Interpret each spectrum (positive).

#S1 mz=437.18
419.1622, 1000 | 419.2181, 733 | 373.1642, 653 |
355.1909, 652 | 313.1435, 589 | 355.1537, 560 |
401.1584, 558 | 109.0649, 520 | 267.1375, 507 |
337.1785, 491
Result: Small ions: 109.0649 C7H9O+. Retention time: 385 s.

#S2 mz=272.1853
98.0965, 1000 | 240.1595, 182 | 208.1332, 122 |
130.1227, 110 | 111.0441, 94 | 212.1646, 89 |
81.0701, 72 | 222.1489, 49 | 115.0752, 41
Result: Small ions: 98.0965 C6H12N+, 81.0701 C6H9+. Retention time: 381 s.

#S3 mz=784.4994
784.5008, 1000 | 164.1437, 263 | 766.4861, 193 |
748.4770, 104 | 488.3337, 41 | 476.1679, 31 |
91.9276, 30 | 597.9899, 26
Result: Small ions: 164.1437 C11H18N+. Retention time: 406 s.

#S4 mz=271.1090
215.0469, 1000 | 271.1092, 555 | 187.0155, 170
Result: Not annotated. Retention time: 406 s.

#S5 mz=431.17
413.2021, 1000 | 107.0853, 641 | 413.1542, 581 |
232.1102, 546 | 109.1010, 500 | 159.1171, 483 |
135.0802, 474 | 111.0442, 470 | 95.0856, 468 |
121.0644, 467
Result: Small ions: 159.1171 C12H15+, 109.1010 C8H13+, 107.0853 C8H11+, 95.0856 C7H11+. Retention time: 390 s.

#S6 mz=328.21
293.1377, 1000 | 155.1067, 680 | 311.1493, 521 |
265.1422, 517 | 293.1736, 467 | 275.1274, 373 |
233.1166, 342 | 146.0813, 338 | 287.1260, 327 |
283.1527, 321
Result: Small ions: 146.0813 C6H12NO3+. Retention time: 398 s.

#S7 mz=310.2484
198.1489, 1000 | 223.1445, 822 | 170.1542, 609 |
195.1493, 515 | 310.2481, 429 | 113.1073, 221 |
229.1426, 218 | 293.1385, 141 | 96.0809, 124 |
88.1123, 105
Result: Small ions: 113.1073 C6H13N2+, 96.0809 C6H10N+, 88.1123 C5H14N+. Retention time: 403 s.

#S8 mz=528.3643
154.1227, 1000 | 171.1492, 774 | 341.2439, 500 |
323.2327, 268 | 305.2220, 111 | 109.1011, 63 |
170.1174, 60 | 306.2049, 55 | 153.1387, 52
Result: Small ions: 153.1387 C9H17N2+, 109.1011 C8H13+. Retention time: 406 s.

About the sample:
Source given for the study: environmental samples
MS platform: Q Exactive
Setting: coral reef
Material: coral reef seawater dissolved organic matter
Extract: PPL solid phase extraction
Project: Coral Reef DOM - HRAMP
